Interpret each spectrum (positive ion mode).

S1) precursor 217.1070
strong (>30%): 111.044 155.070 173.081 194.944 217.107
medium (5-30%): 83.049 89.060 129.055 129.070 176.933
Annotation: Tentative composition C10H17O5+. Estimated probability 0.86. Elutes at 0.1 min.

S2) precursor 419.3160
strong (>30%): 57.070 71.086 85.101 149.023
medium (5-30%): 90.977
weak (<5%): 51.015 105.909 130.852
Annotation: Ion C26H43O4+, likely [M+H]+ of C26H42O4; structure open. Class: Benzene and substituted derivatives. Estimated probability 0.97. Elutes at 0.1 min.
Ranked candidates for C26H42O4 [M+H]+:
- Diisononyl phthalate, CC(C)CCCCCCOC(=O)c1ccccc1C(=O)OCCCCCCC(C)C: 0.30
- Bis(3,5,5-trimethylhexyl) phthalate, CC(CCOC(=O)c1ccccc1C(=O)OCCC(C)CC(C)(C)C)CC(C)(C)C: 0.05
- bis(2,4-dimethylheptyl) benzene-1,2-dicarboxylate, CCCC(C)CC(C)COC(=O)c1ccccc1C(=O)OCC(C)CC(C)CCC: 0.03
- none of these: 0.62

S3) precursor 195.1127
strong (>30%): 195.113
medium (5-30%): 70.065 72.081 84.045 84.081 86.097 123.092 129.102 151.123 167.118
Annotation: Neutral losses: CO to 167.118, CO2 to 151.123. Ion C10H15N2O2+, likely [M+H]+ of C10H14N2O2; structure open. This scan alone may not settle the call. Estimated probability 0.76. Elutes at 0.4 min.

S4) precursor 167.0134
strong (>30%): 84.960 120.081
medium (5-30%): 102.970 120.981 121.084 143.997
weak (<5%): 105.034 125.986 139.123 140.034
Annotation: Reads as calcium adduct ion (CaC5H7N2O2+). Estimated probability 0.86. Elutes at 0.6 min.

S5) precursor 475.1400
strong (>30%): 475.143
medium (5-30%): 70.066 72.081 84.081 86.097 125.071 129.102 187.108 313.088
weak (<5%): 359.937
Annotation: Neutral losses: C6H10O5 to 313.088. Low-mass fragments fit 86.097 C5H12N+, 84.081 C5H10N+, 72.081 C4H10N+, 70.066 C4H8N+. Possible markers: 86.097 (leucine or isoleucine immonium), 84.081 (lysine or pipecolate immonium), 70.066 (proline immonium). Elutes at 0.6 min.

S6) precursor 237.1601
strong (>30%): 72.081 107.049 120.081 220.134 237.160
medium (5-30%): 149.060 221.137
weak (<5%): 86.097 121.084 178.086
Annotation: Neutral losses: NH3 to 220.134. Tentatively N-(4-aminobutyl)-3-(4-hydroxyphenyl)propanimidic acid, NCCCCNC(=O)CCc1ccc(O)cc1 (C13H20N2O2, [M+H]+). Estimated probability 0.63. Elutes at 0.6 min.
Ranked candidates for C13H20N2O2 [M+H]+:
- N-(4-aminobutyl)-3-(4-hydroxyphenyl)propanimidic acid, NCCCCNC(=O)CCc1ccc(O)cc1: 0.63
- N-(4-aminobutyl)-3-(2-hydroxyphenyl)propanamide, NCCCCNC(=O)CCc1ccccc1O: 0.03
- none of these: 0.34

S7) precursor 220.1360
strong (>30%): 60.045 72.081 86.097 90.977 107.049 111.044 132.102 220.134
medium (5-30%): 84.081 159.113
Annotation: Low-mass fragments fit 86.097 C5H12N+, 84.081 C5H10N+, 72.081 C4H10N+, 60.045 C2H6NO+. Possible markers: 86.097 (leucine or isoleucine immonium), 84.081 (lysine or pipecolate immonium). Elutes at 0.7 min.

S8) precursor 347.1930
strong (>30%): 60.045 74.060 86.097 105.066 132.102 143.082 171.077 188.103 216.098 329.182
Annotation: Neutral losses: H2O to 329.182. [M+H]+ of C14H26N4O6; a weak lead is Ser-Gln-Ile, CCC(C)C(NC(=O)C(CCC(N)=O)NC(=O)C(N)CO)C(=O)O or something close to it. Estimated probability 0.51. Elutes at 0.7 min.
Ranked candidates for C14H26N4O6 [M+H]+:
- Ser-Gln-Ile, CCC(C)C(NC(=O)C(CCC(N)=O)NC(=O)C(N)CO)C(=O)O: 0.12
- Gln-Ser-Ile, CCC(C)C(NC(=O)C(CO)NC(=O)C(N)CCC(N)=O)C(=O)O: 0.05
- Ser-Gln-Leu, CC(C)CC(NC(=O)C(CCC(N)=O)NC(=O)C(N)CO)C(=O)O: 0.04
- Gln-Ser-Leu, CC(C)CC(NC(=O)C(CO)NC(=O)C(N)CCC(N)=O)C(=O)O: 0.03
- none of these: 0.76

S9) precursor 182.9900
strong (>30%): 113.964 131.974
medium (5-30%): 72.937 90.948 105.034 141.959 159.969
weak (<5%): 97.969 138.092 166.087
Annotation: Likely inorganic or metal-containing ion. Estimated probability 0.80. Elutes at 0.7 min.

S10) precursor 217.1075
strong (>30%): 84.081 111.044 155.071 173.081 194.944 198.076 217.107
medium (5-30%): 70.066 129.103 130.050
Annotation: Tentative composition C9H14N4NaO+. Elutes at 0.7 min.

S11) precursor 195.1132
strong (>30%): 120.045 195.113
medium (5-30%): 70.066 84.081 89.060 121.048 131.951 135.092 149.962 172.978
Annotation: Neutral losses: C2H4O2 to 135.092. Ion C10H15N2O2+, likely [M+H]+ of C10H14N2O2; structure open. Estimated probability 0.80. Elutes at 0.7 min.

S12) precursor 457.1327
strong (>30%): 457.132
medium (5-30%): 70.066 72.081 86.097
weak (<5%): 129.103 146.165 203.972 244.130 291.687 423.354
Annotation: Low-mass fragments fit 146.165 C7H20N3+, 86.097 C5H12N+, 72.081 C4H10N+, 70.066 C4H8N+. Possible markers: 86.097 (leucine or isoleucine immonium), 70.066 (proline immonium). Elutes at 0.8 min.

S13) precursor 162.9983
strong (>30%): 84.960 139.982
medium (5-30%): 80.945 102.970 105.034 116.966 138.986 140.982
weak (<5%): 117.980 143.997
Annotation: Likely inorganic or metal-containing ion. Estimated probability 0.80. Elutes at 0.8 min.

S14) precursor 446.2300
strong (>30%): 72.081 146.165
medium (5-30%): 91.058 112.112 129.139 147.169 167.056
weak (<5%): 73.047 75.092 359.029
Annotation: Low-mass fragments fit 146.165 C7H20N3+, 129.139 C7H17N2+, 112.112 C7H14N+, 72.081 C4H10N+. Elutes at 0.8 min.

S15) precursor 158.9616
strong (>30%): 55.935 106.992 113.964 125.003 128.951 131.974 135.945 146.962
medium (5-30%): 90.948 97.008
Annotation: Likely inorganic or metal-containing ion. Estimated probability 0.80. Elutes at 0.8 min.

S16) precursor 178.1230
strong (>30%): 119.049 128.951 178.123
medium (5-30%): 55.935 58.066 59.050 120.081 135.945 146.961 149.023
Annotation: Neutral losses: C3H9N to 119.049. Fragments: 120.081 C8H10N+, 119.049 C8H7O+, 59.050 C3H7O+, 58.066 C3H8N+. Tentatively trimethyl(phenacyl)azanium, C[N+](C)(C)CC(=O)c1ccccc1 (C11H16NO, [M]+). Elutes at 1.0 min.

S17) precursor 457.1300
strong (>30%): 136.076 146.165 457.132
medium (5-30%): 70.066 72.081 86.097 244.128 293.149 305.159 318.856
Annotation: Low-mass fragments fit 146.165 C7H20N3+, 86.097 C5H12N+, 72.081 C4H10N+, 70.066 C4H8N+. Possible markers: 70.066 (proline immonium). Elutes at 1.0 min.

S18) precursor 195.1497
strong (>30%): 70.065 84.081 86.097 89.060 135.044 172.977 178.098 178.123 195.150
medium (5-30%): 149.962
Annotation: Neutral losses: NH3 to 178.123. Ion formula C11H19N2O+; adduct and structure open. This scan alone may not settle the call. Elutes at 1.0 min.

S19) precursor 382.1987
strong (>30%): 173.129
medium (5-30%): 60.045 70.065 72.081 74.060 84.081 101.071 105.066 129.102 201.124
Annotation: Assigned ions: 201.124 C9H17N2O3+, 173.129 C8H17N2O2+. [M+H]+ of C18H27N3O6; a weak lead is Thr-Val-Tyr, CC(C)C(NC(=O)C(N)C(C)O)C(=O)NC(Cc1ccc(O)cc1)C(=O)O or something close to it. Estimated probability 0.52. Elutes at 1.0 min.
Ranked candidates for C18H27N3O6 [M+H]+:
- Thr-Val-Tyr, CC(C)C(NC(=O)C(N)C(C)O)C(=O)NC(Cc1ccc(O)cc1)C(=O)O: 0.20
- Val-Thr-Tyr, CC(C)C(N)C(=O)NC(C(=O)NC(Cc1ccc(O)cc1)C(=O)O)C(C)O: 0.05
- Ser-Ile-Tyr, CCC(C)C(NC(=O)C(N)CO)C(=O)NC(Cc1ccc(O)cc1)C(=O)O: 0.05
- none of these: 0.70

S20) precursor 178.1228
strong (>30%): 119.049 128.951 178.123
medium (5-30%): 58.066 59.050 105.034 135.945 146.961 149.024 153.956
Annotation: Neutral losses: C3H9N to 119.049. Tentatively trimethyl(phenacyl)azanium, C[N+](C)(C)CC(=O)c1ccccc1 (C11H16NO, [M]+). Elutes at 1.1 min.

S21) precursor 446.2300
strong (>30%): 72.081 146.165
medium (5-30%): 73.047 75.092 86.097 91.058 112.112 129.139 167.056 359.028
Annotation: Low-mass fragments fit 146.165 C7H20N3+, 129.139 C7H17N2+, 86.097 C5H12N+, 75.092 C3H11N2+, 72.081 C4H10N+. Elutes at 1.2 min.

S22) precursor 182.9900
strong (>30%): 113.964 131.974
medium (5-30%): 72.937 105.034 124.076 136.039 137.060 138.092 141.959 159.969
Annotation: Likely inorganic or metal-containing ion. Estimated probability 0.80. Elutes at 1.2 min.

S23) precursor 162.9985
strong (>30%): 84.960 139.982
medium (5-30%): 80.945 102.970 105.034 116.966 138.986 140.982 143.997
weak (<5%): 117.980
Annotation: Likely inorganic or metal-containing ion. This scan alone may not settle the call. Estimated probability 0.75. Elutes at 1.2 min.

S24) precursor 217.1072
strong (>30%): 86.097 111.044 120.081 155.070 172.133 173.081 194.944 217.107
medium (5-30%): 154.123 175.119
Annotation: Low-mass fragments fit 120.081 C8H10N+, 86.097 C5H12N+. Possible markers: 120.081 (phenylalanine immonium), 86.097 (leucine or isoleucine immonium). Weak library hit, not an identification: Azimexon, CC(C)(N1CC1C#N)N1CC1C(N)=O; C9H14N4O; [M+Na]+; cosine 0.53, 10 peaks. Elutes at 1.2 min.

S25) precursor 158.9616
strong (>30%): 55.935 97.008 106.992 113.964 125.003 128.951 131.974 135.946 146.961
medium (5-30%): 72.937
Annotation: Likely inorganic or metal-containing ion. Estimated probability 0.80. Elutes at 1.2 min.

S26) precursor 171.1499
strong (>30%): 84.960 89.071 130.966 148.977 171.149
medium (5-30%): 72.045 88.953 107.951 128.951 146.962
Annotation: Tentative composition C9H19N2O+. Much of the strong signal is not assigned to this ion. Elutes at 1.2 min.

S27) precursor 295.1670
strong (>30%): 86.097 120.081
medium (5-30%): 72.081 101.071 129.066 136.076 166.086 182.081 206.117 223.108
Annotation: Ion C15H23N2O4+, likely [M+H]+ of C15H22N2O4; structure open. Estimated probability 0.76. Elutes at 1.3 min.
Ranked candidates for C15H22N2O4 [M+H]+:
- H-Leu-Tyr-OH, CC(C)CC(N)C(=O)NC(Cc1ccc(O)cc1)C(=O)O: 0.19
- Ile-Tyr, CCC(C)C(N)C(=O)NC(Cc1ccc(O)cc1)C(=O)O: 0.04
- none of these: 0.77

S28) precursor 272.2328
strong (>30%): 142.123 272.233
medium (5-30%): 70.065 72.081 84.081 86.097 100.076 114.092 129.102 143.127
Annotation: Tentative composition C14H30N3O2+. Estimated probability 0.76. Elutes at 1.4 min.

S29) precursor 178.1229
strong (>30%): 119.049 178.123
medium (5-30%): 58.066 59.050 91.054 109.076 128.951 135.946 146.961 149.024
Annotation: Neutral losses: C3H9N to 119.049. Tentatively trimethyl(phenacyl)azanium, C[N+](C)(C)CC(=O)c1ccccc1 (C11H16NO, [M]+). Elutes at 1.5 min.

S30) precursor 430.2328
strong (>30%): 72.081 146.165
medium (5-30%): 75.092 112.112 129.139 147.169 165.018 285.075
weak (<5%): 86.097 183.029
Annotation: Low-mass fragments fit 146.165 C7H20N3+, 129.139 C7H17N2+, 112.112 C7H14N+, 75.092 C3H11N2+, 72.081 C4H10N+. Candidate ion formulas, none certain: C23H32N3O5+ 0.37. Elutes at 1.7 min.

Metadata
Organism: Rattus norvegicus
Instrument: Q Exactive
Material: feces
Dataset: ONR RatStudy
